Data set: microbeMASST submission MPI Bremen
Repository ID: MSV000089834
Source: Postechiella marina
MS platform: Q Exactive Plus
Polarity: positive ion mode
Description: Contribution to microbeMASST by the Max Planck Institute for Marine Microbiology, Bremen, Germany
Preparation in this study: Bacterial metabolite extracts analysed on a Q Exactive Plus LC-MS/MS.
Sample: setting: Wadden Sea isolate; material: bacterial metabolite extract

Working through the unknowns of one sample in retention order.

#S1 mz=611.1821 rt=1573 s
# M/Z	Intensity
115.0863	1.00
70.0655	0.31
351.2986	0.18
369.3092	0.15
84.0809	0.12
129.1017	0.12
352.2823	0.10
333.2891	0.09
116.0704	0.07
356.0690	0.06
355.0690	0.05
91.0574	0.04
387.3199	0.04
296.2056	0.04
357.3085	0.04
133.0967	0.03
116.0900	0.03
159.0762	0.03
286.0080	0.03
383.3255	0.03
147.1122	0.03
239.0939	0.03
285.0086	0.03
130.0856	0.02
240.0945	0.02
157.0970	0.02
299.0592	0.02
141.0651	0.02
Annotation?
Small ions: 116.0704 C5H10NO2+, 115.0863 C5H11N2O+, 84.0809 C5H10N+, 70.0655 C4H8N+. Commonly read as 70.0655 (proline immonium), though other structures fit.

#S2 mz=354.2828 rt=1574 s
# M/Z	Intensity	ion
59.0496	1.00	C3H7O+
103.0753	0.75	C5H11O2+
308.8980	0.57
117.0907	0.21	C6H13O2+
87.0440	0.10	C4H7O2+
101.0594	0.06	C5H9O2+
67.8795	0.06
175.1321	0.06	C9H19O3+ (C8H21NO3 lost)
77.0233	0.05	C2H5O3+
57.0701	0.04	C4H9+
93.0544	0.04	C3H9O3+
Annotation?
Tentative composition C17H40NO6+. Estimated probability 0.58.

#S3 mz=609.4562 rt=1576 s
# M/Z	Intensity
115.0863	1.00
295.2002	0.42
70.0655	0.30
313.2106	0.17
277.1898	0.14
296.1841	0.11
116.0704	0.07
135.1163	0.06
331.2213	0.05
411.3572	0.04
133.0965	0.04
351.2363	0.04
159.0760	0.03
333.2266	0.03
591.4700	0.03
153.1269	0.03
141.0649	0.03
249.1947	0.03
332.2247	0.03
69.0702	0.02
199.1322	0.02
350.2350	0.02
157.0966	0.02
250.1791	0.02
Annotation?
Small ions: 135.1163 C10H15+, 116.0704 C5H10NO2+, 115.0863 C5H11N2O+, 70.0655 C4H8N+. Commonly read as 70.0655 (proline immonium), though other structures fit.

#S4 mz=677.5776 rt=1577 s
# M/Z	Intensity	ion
115.0864	1.00	C5H11N2O+
70.0655	0.35	C4H8N+
377.3145	0.19	C23H41N2O2+
184.0725	0.15	C9H12O4+•
378.2987	0.11	C23H40NO3+
395.3260	0.10	C23H43N2O3+
359.3038	0.09	C23H39N2O+
116.0703	0.08	C5H10NO2+
397.3381	0.05
133.0966	0.05	C5H13N2O2+
95.0856	0.04
263.2366	0.04
536.4719	0.04
109.1011	0.03
81.0701	0.03
What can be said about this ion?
Tentatively CCCC=CCC=CCCCCCCCC(=O)OC(CCCCCCCCCCC)CCCCCCCC(=O)NC(CCCN)C(=O)O or a related isomer (C41H76N2O5, [M+H]+). Estimated probability 0.53.

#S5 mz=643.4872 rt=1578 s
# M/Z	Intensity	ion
115.0863	1.00	C5H11N2O+
295.2000	0.52	C16H27N2O3+
70.0654	0.32	C4H8N+
591.4694	0.26
313.2104	0.26	C16H29N2O4+
131.0809	0.16	C5H11N2O2+
116.0896	0.13
267.2054	0.10	C15H27N2O2+
277.1899	0.09	C16H25N2O2+
114.0547	0.07	C5H8NO2+
116.0703	0.07	C5H10NO2+
249.1952	0.07	C15H25N2O+
609.4816	0.06
285.2151	0.06	C15H29N2O3+
296.1843	0.05	C16H26NO4+
135.1165	0.05	C10H15+
500.4805	0.05	C34H62NO+ (CH5NO7 lost)
133.0961	0.05	C5H13N2O2+
366.3203	0.04
367.3174	0.04
250.1796	0.04
311.1964	0.04
69.0702	0.04
159.0756	0.04
262.2517	0.03
384.3286	0.03
153.1266	0.03
331.2207	0.02
349.3112	0.02
368.3046	0.02
113.0707	0.02
Annotation?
Tentative composition C35H67N2O8+. This ion alone may not settle the call. Estimated probability 0.69.

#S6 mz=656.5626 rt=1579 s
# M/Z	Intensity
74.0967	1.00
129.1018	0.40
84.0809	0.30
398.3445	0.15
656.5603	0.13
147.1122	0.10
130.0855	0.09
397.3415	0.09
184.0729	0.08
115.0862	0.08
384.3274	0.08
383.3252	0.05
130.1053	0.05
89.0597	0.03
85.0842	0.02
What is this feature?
Small ions: 147.1122 C6H15N2O2+, 115.0862 C5H11N2O+, 84.0809 C5H10N+, 74.0967 C4H12N+. Commonly read as 84.0809 (lysine or pipecolate immonium), though other structures fit.

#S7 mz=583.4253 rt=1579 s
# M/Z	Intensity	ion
471.3004	1.00	C29H44O3P+ (C8H16 lost)
527.3632	0.40	C33H52O3P+ (C4H8 lost)
415.2372	0.18	C25H36O3P+ (C12H24 lost)
401.2207	0.04	C24H34O3P+ (C13H26 lost)
Best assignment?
Ion C37H60O3P+, likely [M+H]+ of C37H59O3P; structure open. Class: Benzene and substituted derivatives. Estimated probability 0.83.
Possible structures for C37H59O3P [M+H]+ (probability): CCCCC(CC)COP1Oc2c(cc(C(C)(C)C)cc2C(C)(C)C)Cc2cc(C(C)(C)C)cc(C(C)(C)C)c2O1 19%; CCCCCCCCOP1Oc2c(cc(C(C)(C)C)cc2C(C)(C)C)Cc2cc(C(C)(C)C)cc(C(C)(C)C)c2O1 11%; CCCCCCCCOc1c(C(C)(C)C)cc(C(C)(C)C)c2c1Cc1cc(C(C)(C)C)cc(C(C)(C)C)c1OPO2 3%; none of these 67%

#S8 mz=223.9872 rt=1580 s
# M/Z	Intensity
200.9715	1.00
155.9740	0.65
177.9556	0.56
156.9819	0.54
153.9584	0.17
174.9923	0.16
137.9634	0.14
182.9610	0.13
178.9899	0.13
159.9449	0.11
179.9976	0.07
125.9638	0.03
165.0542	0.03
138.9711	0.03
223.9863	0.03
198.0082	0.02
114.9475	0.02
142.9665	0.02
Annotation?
Likely inorganic or metal-containing ion. Estimated probability 0.80.
